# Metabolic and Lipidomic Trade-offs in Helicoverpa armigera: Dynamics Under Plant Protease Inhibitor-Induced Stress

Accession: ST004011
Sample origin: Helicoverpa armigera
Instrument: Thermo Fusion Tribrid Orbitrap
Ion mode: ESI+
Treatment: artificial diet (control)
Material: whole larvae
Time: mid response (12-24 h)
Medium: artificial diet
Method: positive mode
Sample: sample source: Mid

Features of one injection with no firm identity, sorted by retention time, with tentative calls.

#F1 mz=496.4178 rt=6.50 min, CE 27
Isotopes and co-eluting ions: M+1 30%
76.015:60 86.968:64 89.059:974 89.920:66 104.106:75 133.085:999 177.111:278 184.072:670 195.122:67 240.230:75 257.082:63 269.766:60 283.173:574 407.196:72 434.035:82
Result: Fragments with one fitting formula: 104.106 C5H14NO+, 89.059 C4H9O2+. Often a marker: 89.059 (polyethylene glycol unit); isomers are possible.

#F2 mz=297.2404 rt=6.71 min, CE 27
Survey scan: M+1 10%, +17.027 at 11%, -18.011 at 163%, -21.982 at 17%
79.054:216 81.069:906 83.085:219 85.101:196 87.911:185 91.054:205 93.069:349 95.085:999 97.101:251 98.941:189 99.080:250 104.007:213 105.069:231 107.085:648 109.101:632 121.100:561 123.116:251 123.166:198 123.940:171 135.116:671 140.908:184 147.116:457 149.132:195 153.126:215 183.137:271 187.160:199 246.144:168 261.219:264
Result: Best ion formula, uncertain: C18H33O3+. Another ion of the same compound would help confirm this. Confidence 0.75.
Peaks:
  79.054 C6H7+
  81.069 C6H9+
  83.085 C6H11+
  85.101 C6H13+
  91.054 C7H7+
  93.069 C7H9+
  95.085 C7H11+
  97.101 C7H13+
  99.080 C6H11O+
  105.069 C8H9+
  107.085 C8H11+
  109.101 C8H13+
  121.100 C9H13+
  123.116 C9H15+
  135.116 C10H15+
  147.116 C11H15+
  149.132 C11H17+
  153.126 C10H17O+
  183.137 C11H19O2+
  261.219 C18H29O+ (loss of 2 H2O)

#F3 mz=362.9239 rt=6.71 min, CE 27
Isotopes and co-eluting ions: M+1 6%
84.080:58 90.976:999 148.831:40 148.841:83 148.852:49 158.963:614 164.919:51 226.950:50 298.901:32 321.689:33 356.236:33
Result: Reads as inorganic or metal-containing ion. Confidence 0.80.

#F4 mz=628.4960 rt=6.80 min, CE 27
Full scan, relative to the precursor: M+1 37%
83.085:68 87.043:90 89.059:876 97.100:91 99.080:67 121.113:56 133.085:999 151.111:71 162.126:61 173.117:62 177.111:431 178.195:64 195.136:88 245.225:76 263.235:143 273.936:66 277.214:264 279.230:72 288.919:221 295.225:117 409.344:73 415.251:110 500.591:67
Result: [M+NH4]+ of C32H66O10; a weak lead is CCCCCCCCCCCCCCOCCOCCOCCOCCOCCOCCOCCOCCOCCO or something close to it. Confidence 0.61.
Peaks:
  83.085 C6H11+
  87.043 C4H7O2+
  89.059 C4H9O2+
  97.100 C7H13+
  99.080 C6H11O+
  133.085 C6H13O3+
  151.111 C10H15O+
  162.126 C11H16N+
  173.117 C9H17O3+
  177.111 C8H17O4+
  195.136 C12H19O2+
  245.225 C18H29+
  263.235 C18H31O+
  277.214 C18H29O2+
  279.230 C18H31O2+
  295.225 C18H31O3+
  415.251 C18H39O10+
Possible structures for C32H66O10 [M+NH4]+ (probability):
  CCCCCCCCCCCCCCOCCOCCOCCOCCOCCOCCOCCOCCOCCO 0.61
  other 0.39

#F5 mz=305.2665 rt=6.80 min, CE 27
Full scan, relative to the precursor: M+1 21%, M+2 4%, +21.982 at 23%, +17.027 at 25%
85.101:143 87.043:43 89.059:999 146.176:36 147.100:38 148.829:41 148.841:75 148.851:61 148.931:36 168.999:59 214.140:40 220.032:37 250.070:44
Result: Ion C17H37O4+, likely [M+H]+ of C17H36O4; structure open. This scan alone may not settle the call. Confidence 0.89.
Peaks:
  85.101 C6H13+
  87.043 C4H7O2+
Possible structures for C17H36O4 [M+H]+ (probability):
  CCCCCCCCCCOCCOCCOCC(C)O (in silico) 0.14
  other 0.86

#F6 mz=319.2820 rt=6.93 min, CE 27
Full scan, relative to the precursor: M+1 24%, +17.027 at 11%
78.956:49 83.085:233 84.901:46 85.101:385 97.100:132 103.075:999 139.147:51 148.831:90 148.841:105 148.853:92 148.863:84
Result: Best ion formula, uncertain: C18H39O4+. Confidence 0.66.
Peaks:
  83.085 C6H11+
  85.101 C6H13+
  97.100 C7H13+
  103.075 C5H11O2+
  139.147 C10H19+

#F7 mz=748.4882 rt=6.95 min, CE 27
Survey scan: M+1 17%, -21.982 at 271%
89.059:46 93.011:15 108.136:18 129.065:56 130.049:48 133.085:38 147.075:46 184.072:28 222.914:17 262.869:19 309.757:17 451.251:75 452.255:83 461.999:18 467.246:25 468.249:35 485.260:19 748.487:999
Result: Fragments with one fitting formula: 130.049 C5H8NO3+, 89.059 C4H9O2+. Often a marker: 89.059 (polyethylene glycol unit); isomers are possible.

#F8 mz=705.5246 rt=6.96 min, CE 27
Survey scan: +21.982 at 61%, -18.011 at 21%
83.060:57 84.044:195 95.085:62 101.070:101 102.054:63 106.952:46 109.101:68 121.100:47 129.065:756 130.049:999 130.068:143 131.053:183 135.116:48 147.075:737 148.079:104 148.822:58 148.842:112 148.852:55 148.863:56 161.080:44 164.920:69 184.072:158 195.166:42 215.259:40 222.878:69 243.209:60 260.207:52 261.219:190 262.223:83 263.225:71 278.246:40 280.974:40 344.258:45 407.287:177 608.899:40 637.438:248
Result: Fragments with one fitting formula: 130.049 C5H8NO3+, 109.101 C8H13+, 102.054 C4H8NO2+, 101.070 C4H9N2O+, 95.085 C7H11+, 84.044 C4H6NO+, 83.060 C4H7N2+. Often a marker: 84.044 (glutamate or glutamine fragment); isomers are possible.

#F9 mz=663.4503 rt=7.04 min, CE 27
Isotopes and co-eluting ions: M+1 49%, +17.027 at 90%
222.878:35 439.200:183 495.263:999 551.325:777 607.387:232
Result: Likely Tris(2,4-di-tert-butylphenyl)phosphate, CC(C)(C)c1ccc(OP(=O)(Oc2ccc(C(C)(C)C)cc2C(C)(C)C)Oc2ccc(C(C)(C)C)cc2C(C)(C)C)c(C(C)(C)C)c1 or a close isomer (C42H63O4P, [M+H]+). Confidence 0.75.
Peaks:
  439.200 C26H32O4P+
  495.263 C30H40O4P+
  551.325 C34H48O4P+
  607.387 C38H56O4P+ (loss of C4H8)
Possible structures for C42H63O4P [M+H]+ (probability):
  Tris(2,4-di-tert-butylphenyl)phosphate, CC(C)(C)c1ccc(OP(=O)(Oc2ccc(C(C)(C)C)cc2C(C)(C)C)Oc2ccc(C(C)(C)C)cc2C(C)(C)C)c(C(C)(C)C)c1 0.40
  tris(3,5-ditert-butylphenyl) phosphate, CC(C)(C)c1cc(OP(=O)(Oc2cc(C(C)(C)C)cc(C(C)(C)C)c2)Oc2cc(C(C)(C)C)cc(C(C)(C)C)c2)cc(C(C)(C)C)c1 0.04
  other 0.56

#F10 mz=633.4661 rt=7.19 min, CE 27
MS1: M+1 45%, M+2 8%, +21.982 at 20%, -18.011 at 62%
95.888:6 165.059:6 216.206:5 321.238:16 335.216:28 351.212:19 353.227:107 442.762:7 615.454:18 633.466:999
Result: Ion C36H66NaO7+, likely [M+Na]+ of C36H66O7; structure open. Confidence 0.86.
Peaks:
  321.238 C18H34NaO3+
  335.216 C18H32NaO4+
  353.227 C18H34NaO5+
  615.454 C36H64NaO6+ (loss of H2O)
  633.466 C36H66NaO7+ (precursor)
Possible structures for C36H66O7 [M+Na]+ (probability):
  CCCCCCC(O)CC=CCCCCCCCC(=O)OOOC(=O)CCCCCCCC=CCC(O)CCCCCC 0.17
  CCCCCC=CCC(O)C(O)CCCCCCCC(=O)OOC(=O)CCCCCCCC=CCC(O)CCCCCC (in silico) 0.13
  other 0.70

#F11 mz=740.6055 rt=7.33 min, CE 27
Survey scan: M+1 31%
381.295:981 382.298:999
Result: Best ion formula, uncertain: C42H84NaO8+. What was isolated is the M+1 isotope of that ion.

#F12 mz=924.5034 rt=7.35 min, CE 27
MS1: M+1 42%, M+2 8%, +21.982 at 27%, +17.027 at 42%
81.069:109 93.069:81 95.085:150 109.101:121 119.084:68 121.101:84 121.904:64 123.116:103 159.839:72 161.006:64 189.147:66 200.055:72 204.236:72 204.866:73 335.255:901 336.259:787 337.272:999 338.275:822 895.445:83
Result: Ion C45H81O15P2+, likely [M+H]+ of C45H80O15P2; structure open. What was isolated is the M+1 isotope of that ion. Confidence 0.73.

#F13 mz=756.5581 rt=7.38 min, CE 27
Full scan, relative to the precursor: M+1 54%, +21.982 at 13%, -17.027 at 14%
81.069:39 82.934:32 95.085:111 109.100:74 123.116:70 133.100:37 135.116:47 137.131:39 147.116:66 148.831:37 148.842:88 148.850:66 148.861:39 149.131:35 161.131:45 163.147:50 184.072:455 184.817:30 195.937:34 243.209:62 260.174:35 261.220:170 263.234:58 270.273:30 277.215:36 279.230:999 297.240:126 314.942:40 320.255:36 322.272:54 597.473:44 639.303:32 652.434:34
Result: Fragments with one fitting formula: 147.116 C11H15+, 123.116 C9H15+, 109.100 C8H13+, 95.085 C7H11+. Ranked ion formulas (unconfirmed): C42H79NO8P+ (88% of fragment height).

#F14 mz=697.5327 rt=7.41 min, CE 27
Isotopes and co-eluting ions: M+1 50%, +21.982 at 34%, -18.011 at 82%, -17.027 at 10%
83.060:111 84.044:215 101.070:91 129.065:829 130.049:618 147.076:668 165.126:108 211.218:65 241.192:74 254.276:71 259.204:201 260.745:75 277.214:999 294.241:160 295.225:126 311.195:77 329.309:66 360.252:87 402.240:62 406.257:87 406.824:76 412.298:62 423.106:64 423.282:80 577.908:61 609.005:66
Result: Fragments with one fitting formula: 130.049 C5H8NO3+, 101.070 C4H9N2O+, 84.044 C4H6NO+, 83.060 C4H7N2+. Often a marker: 84.044 (glutamate or glutamine fragment); isomers are possible. Ranked ion formulas (unconfirmed): C39H73N2O8+ (88% of fragment height).

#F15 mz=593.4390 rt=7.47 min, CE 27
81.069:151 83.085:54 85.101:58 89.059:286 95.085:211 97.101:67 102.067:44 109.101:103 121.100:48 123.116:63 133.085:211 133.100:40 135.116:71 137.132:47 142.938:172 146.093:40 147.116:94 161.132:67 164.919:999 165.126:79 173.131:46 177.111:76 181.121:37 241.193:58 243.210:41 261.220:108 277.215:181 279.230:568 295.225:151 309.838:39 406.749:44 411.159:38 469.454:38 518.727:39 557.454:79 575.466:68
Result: Fragments with one fitting formula: 161.132 C12H17+, 147.116 C11H15+, 135.116 C10H15+, 123.116 C9H15+, 109.101 C8H13+, 97.101 C7H13+, 95.085 C7H11+, 89.059 C4H9O2+, 85.101 C6H13+, 83.085 C6H11+, 81.069 C6H9+. Often a marker: 89.059 (polyethylene glycol unit); isomers are possible. The spectrum may be mixed.
